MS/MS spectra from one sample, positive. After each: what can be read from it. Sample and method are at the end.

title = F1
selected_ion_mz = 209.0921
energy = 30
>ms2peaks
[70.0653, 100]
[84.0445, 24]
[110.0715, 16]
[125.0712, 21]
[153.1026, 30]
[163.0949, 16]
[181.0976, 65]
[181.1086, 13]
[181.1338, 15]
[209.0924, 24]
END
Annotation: Mass differences fit CO to 181.0976. [M+H]+ of C10H12N2O3; best candidate, uncertain: Kynurenine, Nc1ccccc1C(=O)CC(N)C(=O)O.
Chance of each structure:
  Kynurenine, Nc1ccccc1C(=O)CC(N)C(=O)O as [M+H]+ 0.61
  Cyclo(Pro-Glu), O=C(O)CCC1NC(=O)C2CCCN2C1=O as [M+H-H2O]+ 0.05
  something else 0.34

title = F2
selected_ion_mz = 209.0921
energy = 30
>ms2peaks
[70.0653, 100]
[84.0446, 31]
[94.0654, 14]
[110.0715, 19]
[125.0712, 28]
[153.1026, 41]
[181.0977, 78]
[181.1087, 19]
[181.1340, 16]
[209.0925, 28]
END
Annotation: Mass differences fit CO to 181.0977. [M+H]+ of C10H12N2O3; best candidate, uncertain: Kynurenine, Nc1ccccc1C(=O)CC(N)C(=O)O.
Chance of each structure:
  Kynurenine, Nc1ccccc1C(=O)CC(N)C(=O)O as [M+H]+ 0.61
  Cyclo(Pro-Glu), O=C(O)CCC1NC(=O)C2CCCN2C1=O as [M+H-H2O]+ 0.05
  something else 0.34

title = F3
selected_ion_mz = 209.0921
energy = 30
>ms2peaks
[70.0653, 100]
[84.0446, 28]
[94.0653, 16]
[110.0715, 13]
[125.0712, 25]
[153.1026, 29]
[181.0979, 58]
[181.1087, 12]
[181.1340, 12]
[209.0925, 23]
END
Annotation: Mass differences fit CO to 181.0979. Fragments: 181.0979 C9H13N2O2+, 153.1026 C8H13N2O+, 84.0446 C4H6NO+, 70.0653 C4H8N+. [M+H]+ of C10H12N2O3; best candidate, uncertain: Kynurenine, Nc1ccccc1C(=O)CC(N)C(=O)O.
Chance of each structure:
  Kynurenine, Nc1ccccc1C(=O)CC(N)C(=O)O as [M+H]+ 0.61
  Cyclo(Pro-Glu), O=C(O)CCC1NC(=O)C2CCCN2C1=O as [M+H-H2O]+ 0.05
  something else 0.34

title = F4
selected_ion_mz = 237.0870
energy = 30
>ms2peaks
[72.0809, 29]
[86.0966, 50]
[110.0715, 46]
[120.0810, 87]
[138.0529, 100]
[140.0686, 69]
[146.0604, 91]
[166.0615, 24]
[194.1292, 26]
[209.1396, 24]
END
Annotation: Best ion formula, uncertain: C11H13N2O4+. A better scan would help confirm this.

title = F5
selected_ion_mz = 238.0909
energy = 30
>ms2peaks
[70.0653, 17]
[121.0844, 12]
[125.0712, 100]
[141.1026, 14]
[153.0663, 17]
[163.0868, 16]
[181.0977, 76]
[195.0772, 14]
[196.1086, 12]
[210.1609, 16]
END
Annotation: Fragments with one fitting formula: 70.0653 C4H8N+. No confident formula. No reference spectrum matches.

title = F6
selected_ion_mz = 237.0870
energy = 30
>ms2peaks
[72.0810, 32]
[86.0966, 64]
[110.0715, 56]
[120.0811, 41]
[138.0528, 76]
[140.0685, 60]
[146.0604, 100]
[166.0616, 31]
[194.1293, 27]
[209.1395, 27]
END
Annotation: Ion C11H13N2O4+, likely [M+H]+ of C11H12N2O4; structure open.

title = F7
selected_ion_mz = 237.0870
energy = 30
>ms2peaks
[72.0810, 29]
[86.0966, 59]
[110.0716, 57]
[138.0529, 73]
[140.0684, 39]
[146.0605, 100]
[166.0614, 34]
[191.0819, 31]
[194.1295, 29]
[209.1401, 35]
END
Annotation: Mass differences fit CH2O2 to 191.0819. Ion C11H13N2O4+, likely [M+H]+ of C11H12N2O4; structure open.

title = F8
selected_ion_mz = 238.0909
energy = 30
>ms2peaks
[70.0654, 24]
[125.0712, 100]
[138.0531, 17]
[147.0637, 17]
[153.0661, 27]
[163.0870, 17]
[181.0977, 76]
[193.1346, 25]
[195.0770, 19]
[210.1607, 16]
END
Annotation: Fragments with one fitting formula: 70.0654 C4H8N+. No confident formula. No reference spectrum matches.

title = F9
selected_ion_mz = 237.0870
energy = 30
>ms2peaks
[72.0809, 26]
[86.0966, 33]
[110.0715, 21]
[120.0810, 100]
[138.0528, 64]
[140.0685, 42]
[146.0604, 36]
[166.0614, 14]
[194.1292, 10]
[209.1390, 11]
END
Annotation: Best ion formula, uncertain: C11H13N2O4+.

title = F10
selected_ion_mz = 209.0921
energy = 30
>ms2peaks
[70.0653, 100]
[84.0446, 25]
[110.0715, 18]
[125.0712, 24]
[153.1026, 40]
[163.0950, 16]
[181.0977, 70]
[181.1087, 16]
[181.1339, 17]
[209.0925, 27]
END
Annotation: Mass differences fit CO to 181.0977. Fragment formulas: 181.0977 C9H13N2O2+, 153.1026 C8H13N2O+, 70.0653 C4H8N+. [M+H]+ of C10H12N2O3; best candidate, uncertain: Kynurenine, Nc1ccccc1C(=O)CC(N)C(=O)O.
Chance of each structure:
  Kynurenine, Nc1ccccc1C(=O)CC(N)C(=O)O as [M+H]+ 0.61
  Cyclo(Pro-Glu), O=C(O)CCC1NC(=O)C2CCCN2C1=O as [M+H-H2O]+ 0.05
  something else 0.34

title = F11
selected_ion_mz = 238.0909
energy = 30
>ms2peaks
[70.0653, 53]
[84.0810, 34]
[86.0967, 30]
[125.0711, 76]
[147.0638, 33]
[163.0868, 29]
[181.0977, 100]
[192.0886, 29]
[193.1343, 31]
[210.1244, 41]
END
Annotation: Fragments with one fitting formula: 86.0967 C5H12N+, 84.0810 C5H10N+, 70.0653 C4H8N+. No confident formula. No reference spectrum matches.

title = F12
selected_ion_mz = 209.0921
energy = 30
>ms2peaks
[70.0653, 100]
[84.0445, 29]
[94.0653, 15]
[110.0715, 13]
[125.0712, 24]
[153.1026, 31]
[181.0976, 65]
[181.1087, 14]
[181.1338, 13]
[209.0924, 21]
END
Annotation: Mass differences fit CO to 181.0976. Peaks explained: 181.0976 C9H13N2O2+, 70.0653 C4H8N+. [M+H]+ of C10H12N2O3; best candidate, uncertain: Kynurenine, Nc1ccccc1C(=O)CC(N)C(=O)O.
Chance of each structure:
  Kynurenine, Nc1ccccc1C(=O)CC(N)C(=O)O as [M+H]+ 0.61
  Cyclo(Pro-Glu), O=C(O)CCC1NC(=O)C2CCCN2C1=O as [M+H-H2O]+ 0.05
  something else 0.34

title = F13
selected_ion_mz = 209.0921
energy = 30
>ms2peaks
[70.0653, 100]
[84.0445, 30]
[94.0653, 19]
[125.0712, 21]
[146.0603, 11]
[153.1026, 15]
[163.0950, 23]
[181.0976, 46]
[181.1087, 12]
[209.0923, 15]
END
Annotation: Mass differences fit CO to 181.0976. [M+H]+ of C10H12N2O3; best candidate, uncertain: Kynurenine, Nc1ccccc1C(=O)CC(N)C(=O)O.
Chance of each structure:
  Kynurenine, Nc1ccccc1C(=O)CC(N)C(=O)O as [M+H]+ 0.61
  Cyclo(Pro-Glu), O=C(O)CCC1NC(=O)C2CCCN2C1=O as [M+H-H2O]+ 0.05
  something else 0.34

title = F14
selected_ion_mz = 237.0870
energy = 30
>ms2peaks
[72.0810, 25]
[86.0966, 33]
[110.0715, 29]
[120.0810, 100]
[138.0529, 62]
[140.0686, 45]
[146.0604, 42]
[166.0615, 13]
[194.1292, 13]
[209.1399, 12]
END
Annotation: Best ion formula, uncertain: C11H13N2O4+.

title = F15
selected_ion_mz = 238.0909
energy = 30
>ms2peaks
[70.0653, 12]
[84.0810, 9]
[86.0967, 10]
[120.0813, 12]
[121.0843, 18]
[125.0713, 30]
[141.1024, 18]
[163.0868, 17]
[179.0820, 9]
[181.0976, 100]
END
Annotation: Fragments with one fitting formula: 120.0813 C8H10N+, 86.0967 C5H12N+, 70.0653 C4H8N+. No confident formula. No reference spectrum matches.

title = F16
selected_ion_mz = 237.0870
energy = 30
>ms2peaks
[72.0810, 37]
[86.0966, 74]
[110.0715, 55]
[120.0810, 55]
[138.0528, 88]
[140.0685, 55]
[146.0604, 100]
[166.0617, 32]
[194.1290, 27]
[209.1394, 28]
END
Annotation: Best ion formula, uncertain: C11H13N2O4+. A better scan would help confirm this.

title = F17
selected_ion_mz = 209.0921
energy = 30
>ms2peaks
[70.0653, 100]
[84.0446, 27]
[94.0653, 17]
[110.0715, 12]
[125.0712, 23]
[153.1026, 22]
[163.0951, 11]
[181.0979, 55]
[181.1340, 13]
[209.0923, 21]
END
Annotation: Mass differences fit CO to 181.0979. Fragment formulas: 181.0979 C9H13N2O2+, 125.0712 C6H9N2O+, 84.0446 C4H6NO+, 70.0653 C4H8N+. [M+H]+ of C10H12N2O3; best candidate, uncertain: Kynurenine, Nc1ccccc1C(=O)CC(N)C(=O)O.
Chance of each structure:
  Kynurenine, Nc1ccccc1C(=O)CC(N)C(=O)O as [M+H]+ 0.61
  Cyclo(Pro-Glu), O=C(O)CCC1NC(=O)C2CCCN2C1=O as [M+H-H2O]+ 0.05
  something else 0.34

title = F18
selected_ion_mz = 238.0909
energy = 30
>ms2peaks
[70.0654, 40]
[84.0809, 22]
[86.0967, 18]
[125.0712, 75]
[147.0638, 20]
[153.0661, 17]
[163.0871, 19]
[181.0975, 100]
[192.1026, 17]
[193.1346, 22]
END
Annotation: Fragments with one fitting formula: 86.0967 C5H12N+, 84.0809 C5H10N+, 70.0654 C4H8N+. No confident formula. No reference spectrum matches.

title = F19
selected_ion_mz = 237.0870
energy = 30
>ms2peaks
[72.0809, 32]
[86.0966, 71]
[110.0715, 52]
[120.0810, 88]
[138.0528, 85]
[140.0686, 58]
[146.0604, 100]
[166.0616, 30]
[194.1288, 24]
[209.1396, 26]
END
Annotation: Best ion formula, uncertain: C11H13N2O4+. A better scan would help confirm this.

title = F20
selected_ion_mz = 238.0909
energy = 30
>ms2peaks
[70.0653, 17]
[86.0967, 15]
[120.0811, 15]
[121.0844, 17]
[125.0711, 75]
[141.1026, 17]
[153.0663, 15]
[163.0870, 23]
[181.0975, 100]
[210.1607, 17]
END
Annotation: Fragments with one fitting formula: 120.0811 C8H10N+, 86.0967 C5H12N+, 70.0653 C4H8N+. No confident formula. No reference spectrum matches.

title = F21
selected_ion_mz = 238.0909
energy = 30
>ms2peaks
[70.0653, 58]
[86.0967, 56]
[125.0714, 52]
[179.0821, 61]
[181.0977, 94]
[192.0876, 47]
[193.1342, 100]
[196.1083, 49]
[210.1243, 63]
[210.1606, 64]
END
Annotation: Best ion formula, uncertain: C11H13N2O4+. What was isolated is the M+1 isotope of that ion.

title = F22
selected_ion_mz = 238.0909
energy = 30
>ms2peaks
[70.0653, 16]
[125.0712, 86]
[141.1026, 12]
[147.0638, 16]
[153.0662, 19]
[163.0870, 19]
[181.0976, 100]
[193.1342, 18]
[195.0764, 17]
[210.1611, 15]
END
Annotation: Fragments with one fitting formula: 70.0653 C4H8N+. No confident formula. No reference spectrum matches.

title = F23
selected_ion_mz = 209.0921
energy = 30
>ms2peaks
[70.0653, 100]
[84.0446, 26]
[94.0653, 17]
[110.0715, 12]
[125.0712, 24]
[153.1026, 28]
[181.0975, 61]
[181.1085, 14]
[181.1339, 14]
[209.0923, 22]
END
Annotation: Mass differences fit CO to 181.0975. [M+H]+ of C10H12N2O3; best candidate, uncertain: Kynurenine, Nc1ccccc1C(=O)CC(N)C(=O)O.
Chance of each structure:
  Kynurenine, Nc1ccccc1C(=O)CC(N)C(=O)O as [M+H]+ 0.61
  Cyclo(Pro-Glu), O=C(O)CCC1NC(=O)C2CCCN2C1=O as [M+H-H2O]+ 0.05
  something else 0.34

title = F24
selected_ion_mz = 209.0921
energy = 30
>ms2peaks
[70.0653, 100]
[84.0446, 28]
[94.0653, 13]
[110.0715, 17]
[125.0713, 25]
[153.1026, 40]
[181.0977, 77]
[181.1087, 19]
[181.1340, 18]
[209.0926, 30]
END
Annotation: Mass differences fit CO to 181.0977. Peaks explained: 181.0977 C9H13N2O2+, 153.1026 C8H13N2O+, 125.0713 C6H9N2O+, 94.0653 C6H8N+, 84.0446 C4H6NO+, 70.0653 C4H8N+. [M+H]+ of C10H12N2O3; best candidate, uncertain: Kynurenine, Nc1ccccc1C(=O)CC(N)C(=O)O.
Chance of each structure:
  Kynurenine, Nc1ccccc1C(=O)CC(N)C(=O)O as [M+H]+ 0.61
  Cyclo(Pro-Glu), O=C(O)CCC1NC(=O)C2CCCN2C1=O as [M+H-H2O]+ 0.05
  something else 0.34

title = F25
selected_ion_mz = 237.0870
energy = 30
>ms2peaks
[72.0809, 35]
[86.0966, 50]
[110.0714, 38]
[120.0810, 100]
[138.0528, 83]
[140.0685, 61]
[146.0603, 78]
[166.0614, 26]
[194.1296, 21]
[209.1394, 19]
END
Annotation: Best ion formula, uncertain: C11H13N2O4+.

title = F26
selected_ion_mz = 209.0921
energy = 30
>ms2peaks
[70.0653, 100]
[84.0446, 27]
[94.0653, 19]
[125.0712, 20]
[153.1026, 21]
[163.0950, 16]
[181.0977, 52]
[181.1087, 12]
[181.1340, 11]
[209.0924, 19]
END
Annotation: Mass differences fit CO to 181.0977. [M+H]+ of C10H12N2O3; best candidate, uncertain: Kynurenine, Nc1ccccc1C(=O)CC(N)C(=O)O.
Chance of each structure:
  Kynurenine, Nc1ccccc1C(=O)CC(N)C(=O)O as [M+H]+ 0.61
  Cyclo(Pro-Glu), O=C(O)CCC1NC(=O)C2CCCN2C1=O as [M+H-H2O]+ 0.05
  something else 0.34

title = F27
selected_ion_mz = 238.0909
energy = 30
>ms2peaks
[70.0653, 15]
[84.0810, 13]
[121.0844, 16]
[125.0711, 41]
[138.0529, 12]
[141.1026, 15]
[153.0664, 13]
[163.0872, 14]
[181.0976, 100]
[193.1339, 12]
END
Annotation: Fragments with one fitting formula: 84.0810 C5H10N+, 70.0653 C4H8N+. No confident formula. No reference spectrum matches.

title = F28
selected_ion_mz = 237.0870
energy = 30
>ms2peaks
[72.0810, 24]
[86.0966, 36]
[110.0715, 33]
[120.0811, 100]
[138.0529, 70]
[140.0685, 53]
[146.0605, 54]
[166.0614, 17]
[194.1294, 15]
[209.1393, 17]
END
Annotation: Assigned ions: 146.0605 C9H8NO+, 120.0811 C8H10N+. Best ion formula, uncertain: C11H13N2O4+.

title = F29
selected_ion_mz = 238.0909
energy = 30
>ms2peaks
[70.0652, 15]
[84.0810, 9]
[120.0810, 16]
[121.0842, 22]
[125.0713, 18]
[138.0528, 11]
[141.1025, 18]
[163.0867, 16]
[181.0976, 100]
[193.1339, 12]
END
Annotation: Fragments with one fitting formula: 120.0810 C8H10N+, 84.0810 C5H10N+, 70.0652 C4H8N+. No confident formula. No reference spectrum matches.

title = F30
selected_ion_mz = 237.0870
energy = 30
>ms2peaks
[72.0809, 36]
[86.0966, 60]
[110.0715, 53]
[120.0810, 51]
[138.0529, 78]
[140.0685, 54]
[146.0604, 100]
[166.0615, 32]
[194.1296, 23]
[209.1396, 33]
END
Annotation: Ion C11H13N2O4+, likely [M+H]+ of C11H12N2O4; structure open.

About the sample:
Organism or sample type: Bacteroides uniformis
Acquired on: Thermo Orbitrap Exploris 480
Preparation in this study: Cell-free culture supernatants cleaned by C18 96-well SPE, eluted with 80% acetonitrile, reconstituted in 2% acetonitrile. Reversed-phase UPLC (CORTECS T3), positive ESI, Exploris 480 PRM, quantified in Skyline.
Sample metadata: strain: strain A4; material: culture supernatant; medium: tryptic soy broth; chromatography: Reversed phase; CORTECS UPLC T3 (50 x 2.1mm, 1.6um); condition: MECFS
Project: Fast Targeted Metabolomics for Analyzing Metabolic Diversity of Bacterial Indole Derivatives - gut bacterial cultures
